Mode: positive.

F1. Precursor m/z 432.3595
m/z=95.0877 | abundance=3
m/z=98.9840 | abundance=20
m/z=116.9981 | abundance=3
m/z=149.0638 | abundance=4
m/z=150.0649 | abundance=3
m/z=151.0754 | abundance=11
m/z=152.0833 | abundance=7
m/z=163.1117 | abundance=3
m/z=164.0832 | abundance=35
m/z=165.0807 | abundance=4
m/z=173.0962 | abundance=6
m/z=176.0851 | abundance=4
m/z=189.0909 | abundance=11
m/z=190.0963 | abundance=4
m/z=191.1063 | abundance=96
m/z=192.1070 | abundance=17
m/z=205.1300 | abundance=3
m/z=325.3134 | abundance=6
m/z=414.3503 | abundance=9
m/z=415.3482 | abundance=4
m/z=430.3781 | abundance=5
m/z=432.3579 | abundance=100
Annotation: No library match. Candidate ion formulas, none certain: C24H51NO3P+, score 0.43; C26H46N3O2+, score 0.12. Low-mass fragments fit 151.0754 C9H11O2+. RT = 8.4 min

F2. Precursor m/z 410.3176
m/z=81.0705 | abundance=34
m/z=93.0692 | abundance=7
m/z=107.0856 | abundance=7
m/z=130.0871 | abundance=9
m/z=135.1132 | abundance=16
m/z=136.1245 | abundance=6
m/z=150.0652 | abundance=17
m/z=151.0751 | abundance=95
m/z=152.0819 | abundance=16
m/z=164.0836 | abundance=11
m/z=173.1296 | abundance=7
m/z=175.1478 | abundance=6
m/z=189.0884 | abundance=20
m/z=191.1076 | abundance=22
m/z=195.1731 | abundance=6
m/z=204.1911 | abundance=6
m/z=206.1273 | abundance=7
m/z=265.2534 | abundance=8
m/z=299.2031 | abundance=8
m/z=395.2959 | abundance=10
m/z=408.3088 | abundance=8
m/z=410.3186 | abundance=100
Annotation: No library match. Formula: undetermined. Low-mass fragments fit 107.0856 C8H11+, 93.0692 C7H9+. RT = 8.5 min

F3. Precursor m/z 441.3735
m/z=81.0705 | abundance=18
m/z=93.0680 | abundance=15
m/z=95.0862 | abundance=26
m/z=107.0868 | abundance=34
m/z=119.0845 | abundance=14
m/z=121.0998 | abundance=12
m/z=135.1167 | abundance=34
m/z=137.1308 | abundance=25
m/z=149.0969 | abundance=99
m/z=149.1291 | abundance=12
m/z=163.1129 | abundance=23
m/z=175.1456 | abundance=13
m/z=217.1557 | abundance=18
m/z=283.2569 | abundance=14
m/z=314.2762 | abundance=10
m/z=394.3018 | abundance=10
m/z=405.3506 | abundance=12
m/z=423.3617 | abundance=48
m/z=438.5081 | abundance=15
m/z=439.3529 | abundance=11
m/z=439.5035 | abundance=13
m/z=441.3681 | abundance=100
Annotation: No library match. Formula: undetermined. Mass differences fit H2O to 423.3617, 2 H2O to 405.3506. Low-mass fragments fit 135.1167 C10H15+, 119.0845 C9H11+, 81.0705 C6H9+. RT = 8.5 min

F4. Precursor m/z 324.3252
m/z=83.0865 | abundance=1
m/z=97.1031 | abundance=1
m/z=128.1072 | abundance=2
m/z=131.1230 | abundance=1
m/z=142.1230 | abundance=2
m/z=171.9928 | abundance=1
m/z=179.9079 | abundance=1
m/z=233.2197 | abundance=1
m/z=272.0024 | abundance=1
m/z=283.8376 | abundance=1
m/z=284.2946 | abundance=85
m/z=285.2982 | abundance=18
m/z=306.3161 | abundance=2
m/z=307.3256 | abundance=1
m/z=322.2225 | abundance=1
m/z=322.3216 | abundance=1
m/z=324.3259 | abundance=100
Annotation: Ion formula probably C21H42NO+. This scan alone may not settle the call. Confidence 0.78. RT = 8.5 min

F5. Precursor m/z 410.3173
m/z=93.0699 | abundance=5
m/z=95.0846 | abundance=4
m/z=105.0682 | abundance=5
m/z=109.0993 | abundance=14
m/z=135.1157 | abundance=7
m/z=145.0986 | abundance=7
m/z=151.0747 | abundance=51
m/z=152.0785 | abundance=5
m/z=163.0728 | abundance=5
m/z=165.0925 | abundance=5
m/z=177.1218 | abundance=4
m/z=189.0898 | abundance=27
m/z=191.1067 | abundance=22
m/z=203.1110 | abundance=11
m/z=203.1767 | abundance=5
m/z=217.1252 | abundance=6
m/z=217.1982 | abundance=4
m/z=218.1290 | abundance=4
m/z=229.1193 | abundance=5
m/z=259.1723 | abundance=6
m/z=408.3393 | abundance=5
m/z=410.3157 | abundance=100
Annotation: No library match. Formula: undetermined. Low-mass fragments fit 135.1157 C10H15+, 95.0846 C7H11+, 93.0699 C7H9+. RT = 8.5 min

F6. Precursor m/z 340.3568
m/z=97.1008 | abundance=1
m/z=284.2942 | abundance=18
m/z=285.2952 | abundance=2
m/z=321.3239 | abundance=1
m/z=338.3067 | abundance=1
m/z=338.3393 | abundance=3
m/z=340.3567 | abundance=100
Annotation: Tentatively N-butyloctadecanamide, CCCCCCCCCCCCCCCCCC(=O)NCCCC or a related isomer (C22H45NO, [M+H]+). Confidence 0.51. RT = 8.5 min.
Candidates for C22H45NO [M+H]+, with the chance of each: N-butyloctadecanamide, CCCCCCCCCCCCCCCCCC(=O)NCCCC (0.12) | not listed (0.88)

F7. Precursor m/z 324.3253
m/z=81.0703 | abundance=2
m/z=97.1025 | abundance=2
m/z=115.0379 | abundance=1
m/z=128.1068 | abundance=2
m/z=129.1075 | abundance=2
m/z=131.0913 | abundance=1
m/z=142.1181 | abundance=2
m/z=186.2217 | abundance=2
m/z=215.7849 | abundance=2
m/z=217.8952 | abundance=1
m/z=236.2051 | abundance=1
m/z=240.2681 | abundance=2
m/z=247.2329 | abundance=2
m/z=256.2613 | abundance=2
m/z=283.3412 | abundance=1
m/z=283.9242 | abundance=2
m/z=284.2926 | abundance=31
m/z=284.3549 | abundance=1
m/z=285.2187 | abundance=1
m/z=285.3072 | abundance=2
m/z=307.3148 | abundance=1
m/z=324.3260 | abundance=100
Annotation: Ion formula probably C21H42NO+. Confidence 0.80. RT = 8.5 min

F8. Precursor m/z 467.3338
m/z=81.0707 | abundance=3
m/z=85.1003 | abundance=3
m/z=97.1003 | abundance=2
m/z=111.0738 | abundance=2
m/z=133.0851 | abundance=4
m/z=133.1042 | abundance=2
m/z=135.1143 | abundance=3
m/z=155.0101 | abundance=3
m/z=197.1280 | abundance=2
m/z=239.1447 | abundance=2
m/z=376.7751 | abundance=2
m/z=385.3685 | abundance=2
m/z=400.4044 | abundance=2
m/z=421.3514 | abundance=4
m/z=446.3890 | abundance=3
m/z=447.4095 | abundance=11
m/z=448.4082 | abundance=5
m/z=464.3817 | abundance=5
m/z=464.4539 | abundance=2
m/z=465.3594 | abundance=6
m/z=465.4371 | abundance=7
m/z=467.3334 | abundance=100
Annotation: Ion formula probably C27H47O6+. This scan alone may not settle the call. RT = 8.5 min

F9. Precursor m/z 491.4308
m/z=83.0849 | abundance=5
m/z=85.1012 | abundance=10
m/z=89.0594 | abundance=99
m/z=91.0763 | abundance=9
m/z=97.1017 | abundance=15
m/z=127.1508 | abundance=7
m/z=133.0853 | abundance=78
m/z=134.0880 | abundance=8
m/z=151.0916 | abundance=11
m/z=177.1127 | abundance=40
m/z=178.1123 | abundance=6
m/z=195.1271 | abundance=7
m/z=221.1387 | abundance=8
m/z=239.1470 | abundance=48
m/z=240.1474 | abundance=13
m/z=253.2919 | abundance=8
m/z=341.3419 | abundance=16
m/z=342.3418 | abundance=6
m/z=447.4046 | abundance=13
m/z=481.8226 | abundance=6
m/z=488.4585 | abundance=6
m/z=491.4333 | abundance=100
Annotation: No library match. Candidate ion formulas, none certain: C28H59O6+, score 0.60. Top candidate: [M+H]+ of C28H58O6. Low-mass fragments fit 97.1017 C7H13+, 89.0594 C4H9O2+, 85.1012 C6H13+. Often a marker: 89.0594 (polyethylene glycol unit); isomers are possible. RT = 8.5 min

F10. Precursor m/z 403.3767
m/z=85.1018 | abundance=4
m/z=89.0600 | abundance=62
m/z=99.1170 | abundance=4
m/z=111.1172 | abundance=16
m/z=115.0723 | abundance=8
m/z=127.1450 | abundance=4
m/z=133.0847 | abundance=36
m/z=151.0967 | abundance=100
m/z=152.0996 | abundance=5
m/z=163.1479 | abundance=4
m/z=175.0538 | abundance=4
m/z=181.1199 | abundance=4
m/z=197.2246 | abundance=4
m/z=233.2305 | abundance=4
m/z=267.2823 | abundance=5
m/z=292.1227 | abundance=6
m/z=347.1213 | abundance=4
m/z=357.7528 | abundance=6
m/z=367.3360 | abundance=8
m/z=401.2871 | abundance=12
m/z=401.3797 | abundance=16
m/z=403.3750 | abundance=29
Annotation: Tentatively 2-[2-(2-octadecoxyethoxy)ethoxy]ethanol, CCCCCCCCCCCCCCCCCCOCCOCCOCCO or a related isomer (C24H50O4, [M+H]+). Likely class: Organooxygen compounds. Confidence 0.63. RT = 8.5 min.
Candidates for C24H50O4 [M+H]+, with the chance of each: 2-[2-(2-octadecoxyethoxy)ethoxy]ethanol, CCCCCCCCCCCCCCCCCCOCCOCCOCCO (0.63) | not listed (0.37)

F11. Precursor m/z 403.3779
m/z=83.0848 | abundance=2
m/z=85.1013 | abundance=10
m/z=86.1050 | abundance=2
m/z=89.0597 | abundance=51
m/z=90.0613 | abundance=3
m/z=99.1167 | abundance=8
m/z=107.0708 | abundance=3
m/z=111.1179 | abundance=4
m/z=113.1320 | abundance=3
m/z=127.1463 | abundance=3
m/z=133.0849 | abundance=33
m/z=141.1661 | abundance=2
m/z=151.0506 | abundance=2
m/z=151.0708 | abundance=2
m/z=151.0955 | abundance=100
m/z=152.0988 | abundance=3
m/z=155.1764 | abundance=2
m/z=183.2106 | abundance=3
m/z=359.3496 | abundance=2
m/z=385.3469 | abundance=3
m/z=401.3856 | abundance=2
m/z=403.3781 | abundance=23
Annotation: Tentatively 2-[2-(2-octadecoxyethoxy)ethoxy]ethanol, CCCCCCCCCCCCCCCCCCOCCOCCOCCO or a related isomer (C24H50O4, [M+H]+). Likely class: Organooxygen compounds. Confidence 0.56. RT = 8.5 min.
Candidates for C24H50O4 [M+H]+, with the chance of each: 2-[2-(2-octadecoxyethoxy)ethoxy]ethanol, CCCCCCCCCCCCCCCCCCOCCOCCOCCO (0.56) | CC(C)CCCCCCCCCCCCCCCOCCOCCOCCO (in silico) (0.04) | not listed (0.40)

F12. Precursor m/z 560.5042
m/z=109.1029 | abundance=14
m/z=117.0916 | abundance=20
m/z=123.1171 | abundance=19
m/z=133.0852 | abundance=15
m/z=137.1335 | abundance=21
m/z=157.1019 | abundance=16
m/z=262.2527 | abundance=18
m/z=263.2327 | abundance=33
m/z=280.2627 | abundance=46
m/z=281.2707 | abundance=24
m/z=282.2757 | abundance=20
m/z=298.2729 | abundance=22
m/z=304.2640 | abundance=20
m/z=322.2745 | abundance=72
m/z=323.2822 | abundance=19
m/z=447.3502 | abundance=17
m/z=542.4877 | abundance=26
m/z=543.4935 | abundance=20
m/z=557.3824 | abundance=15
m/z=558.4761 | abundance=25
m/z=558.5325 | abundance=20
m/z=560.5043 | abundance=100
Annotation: Ion formula probably C36H66NO3+. RT = 8.6 min

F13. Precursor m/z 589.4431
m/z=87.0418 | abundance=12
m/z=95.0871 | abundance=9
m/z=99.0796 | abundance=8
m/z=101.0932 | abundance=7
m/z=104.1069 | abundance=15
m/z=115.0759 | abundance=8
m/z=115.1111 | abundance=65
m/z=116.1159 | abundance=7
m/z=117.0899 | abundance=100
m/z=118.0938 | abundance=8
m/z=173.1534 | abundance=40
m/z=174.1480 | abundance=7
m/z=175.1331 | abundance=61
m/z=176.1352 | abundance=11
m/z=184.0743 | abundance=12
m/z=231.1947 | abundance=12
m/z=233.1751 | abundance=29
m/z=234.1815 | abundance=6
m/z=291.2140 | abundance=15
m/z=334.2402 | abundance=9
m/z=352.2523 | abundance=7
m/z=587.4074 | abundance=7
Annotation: Ion formula probably C36H61O6+. This scan alone may not settle the call. Confidence 0.74. RT = 8.6 min

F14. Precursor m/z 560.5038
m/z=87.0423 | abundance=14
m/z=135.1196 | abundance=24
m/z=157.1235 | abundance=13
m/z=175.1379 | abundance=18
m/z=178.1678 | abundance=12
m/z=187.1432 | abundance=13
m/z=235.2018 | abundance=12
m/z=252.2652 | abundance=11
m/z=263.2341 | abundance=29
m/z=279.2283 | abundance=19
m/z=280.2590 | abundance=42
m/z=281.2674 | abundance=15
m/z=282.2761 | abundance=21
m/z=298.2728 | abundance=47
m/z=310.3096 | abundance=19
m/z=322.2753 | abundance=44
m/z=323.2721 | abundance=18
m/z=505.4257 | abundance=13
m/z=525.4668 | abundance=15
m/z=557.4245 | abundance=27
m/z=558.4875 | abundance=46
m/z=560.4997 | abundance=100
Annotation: Ion formula probably C36H66NO3+. RT = 8.6 min

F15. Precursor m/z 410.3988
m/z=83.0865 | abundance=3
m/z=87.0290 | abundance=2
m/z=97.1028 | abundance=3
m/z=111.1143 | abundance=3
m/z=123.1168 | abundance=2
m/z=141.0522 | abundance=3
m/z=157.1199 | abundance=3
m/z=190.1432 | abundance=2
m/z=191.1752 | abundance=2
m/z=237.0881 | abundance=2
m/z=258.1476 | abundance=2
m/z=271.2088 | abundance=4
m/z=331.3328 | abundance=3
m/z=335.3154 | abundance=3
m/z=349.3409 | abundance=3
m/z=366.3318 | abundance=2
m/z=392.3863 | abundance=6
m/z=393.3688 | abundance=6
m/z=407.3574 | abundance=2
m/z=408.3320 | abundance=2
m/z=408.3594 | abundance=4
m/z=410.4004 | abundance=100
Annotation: Composition C26H52NO2+; not identified further. RT = 8.6 min

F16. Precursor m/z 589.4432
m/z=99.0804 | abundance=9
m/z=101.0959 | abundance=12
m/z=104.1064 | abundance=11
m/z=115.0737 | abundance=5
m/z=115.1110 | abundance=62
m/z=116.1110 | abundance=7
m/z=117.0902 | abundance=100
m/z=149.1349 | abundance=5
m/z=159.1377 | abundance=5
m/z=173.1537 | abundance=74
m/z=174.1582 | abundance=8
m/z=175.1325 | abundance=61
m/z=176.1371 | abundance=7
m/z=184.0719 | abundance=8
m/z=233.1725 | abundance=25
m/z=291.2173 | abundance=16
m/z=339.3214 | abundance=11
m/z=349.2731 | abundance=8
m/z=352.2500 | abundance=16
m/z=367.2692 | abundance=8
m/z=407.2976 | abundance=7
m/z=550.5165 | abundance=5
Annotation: Ion formula probably C36H61O6+. This scan alone may not settle the call. Confidence 0.69. RT = 8.6 min

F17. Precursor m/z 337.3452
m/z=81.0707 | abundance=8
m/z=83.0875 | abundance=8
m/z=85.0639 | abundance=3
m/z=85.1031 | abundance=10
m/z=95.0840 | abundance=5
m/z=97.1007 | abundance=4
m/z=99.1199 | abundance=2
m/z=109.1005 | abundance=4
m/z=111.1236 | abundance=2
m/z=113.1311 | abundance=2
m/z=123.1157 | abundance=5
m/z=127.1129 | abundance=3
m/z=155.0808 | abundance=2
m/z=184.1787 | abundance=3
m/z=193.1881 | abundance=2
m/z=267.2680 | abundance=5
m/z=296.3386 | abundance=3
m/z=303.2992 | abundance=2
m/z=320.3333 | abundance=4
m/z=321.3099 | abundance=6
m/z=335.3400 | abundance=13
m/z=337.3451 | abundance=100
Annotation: Ion formula probably C23H45O+. This scan alone may not settle the call. RT = 8.7 min

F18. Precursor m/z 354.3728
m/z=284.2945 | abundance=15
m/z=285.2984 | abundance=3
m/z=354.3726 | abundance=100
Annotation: Ion C23H48NO+, likely [M+H]+ of C23H47NO; structure open. This scan alone may not settle the call. Confidence 0.85. RT = 8.7 min

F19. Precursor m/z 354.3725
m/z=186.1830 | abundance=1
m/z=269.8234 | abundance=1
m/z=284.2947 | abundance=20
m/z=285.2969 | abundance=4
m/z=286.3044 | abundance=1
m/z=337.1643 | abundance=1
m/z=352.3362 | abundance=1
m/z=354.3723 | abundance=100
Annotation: Ion formula probably C23H48NO+. This scan alone may not settle the call. Confidence 0.71. RT = 8.7 min

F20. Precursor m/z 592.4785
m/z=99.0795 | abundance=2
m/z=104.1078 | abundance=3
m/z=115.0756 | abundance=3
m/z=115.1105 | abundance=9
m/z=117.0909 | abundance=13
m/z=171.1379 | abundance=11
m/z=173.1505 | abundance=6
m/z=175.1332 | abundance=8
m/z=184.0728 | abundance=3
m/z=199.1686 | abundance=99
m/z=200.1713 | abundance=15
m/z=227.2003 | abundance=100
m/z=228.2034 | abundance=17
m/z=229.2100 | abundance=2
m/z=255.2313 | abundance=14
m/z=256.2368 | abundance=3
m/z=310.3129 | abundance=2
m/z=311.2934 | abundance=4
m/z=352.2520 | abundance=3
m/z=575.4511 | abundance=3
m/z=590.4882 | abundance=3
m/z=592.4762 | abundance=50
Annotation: Ion formula probably C32H66NO8+. This ion alone may not settle the call. Confidence 0.72. RT = 8.7 min

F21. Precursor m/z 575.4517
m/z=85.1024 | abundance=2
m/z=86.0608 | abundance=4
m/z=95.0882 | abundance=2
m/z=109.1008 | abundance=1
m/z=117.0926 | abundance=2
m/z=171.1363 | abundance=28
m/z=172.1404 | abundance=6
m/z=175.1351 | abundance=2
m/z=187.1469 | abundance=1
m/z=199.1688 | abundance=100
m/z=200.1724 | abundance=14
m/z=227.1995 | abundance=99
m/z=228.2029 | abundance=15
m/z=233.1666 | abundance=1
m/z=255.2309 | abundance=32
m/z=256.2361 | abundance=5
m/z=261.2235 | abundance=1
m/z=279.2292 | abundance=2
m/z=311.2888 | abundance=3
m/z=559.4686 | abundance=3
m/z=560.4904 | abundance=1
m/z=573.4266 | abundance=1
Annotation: Composition C32H63O8+; not identified further. This scan alone may not settle the call. Confidence 0.92. RT = 8.7 min.
Candidates for C32H62O8 [M+H]+, with the chance of each: CCCCCCCCCCCC(=O)OCCOCCOCCOCCOCCOC(=O)CCCCCCCCC (0.10) | not listed (0.90)

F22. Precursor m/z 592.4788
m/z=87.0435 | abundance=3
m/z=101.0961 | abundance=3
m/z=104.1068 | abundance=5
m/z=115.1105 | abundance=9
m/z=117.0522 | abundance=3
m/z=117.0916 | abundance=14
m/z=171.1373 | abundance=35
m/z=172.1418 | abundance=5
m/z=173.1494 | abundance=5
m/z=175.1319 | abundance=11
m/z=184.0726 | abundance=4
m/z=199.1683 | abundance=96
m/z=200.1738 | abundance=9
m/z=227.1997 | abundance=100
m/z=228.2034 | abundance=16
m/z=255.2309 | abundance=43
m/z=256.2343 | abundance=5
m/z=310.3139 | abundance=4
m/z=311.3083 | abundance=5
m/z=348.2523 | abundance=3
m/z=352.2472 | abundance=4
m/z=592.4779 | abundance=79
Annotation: Ion formula probably C32H66NO8+. This ion alone may not settle the call. Confidence 0.66. RT = 8.7 min

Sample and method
Organism or sample type: Homo sapiens
Mass spectrometer: maXis
Study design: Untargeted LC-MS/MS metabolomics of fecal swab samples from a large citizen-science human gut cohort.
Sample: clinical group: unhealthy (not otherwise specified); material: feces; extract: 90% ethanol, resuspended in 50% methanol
Dataset: AmericanGut3K dataset
Tags: Fecal
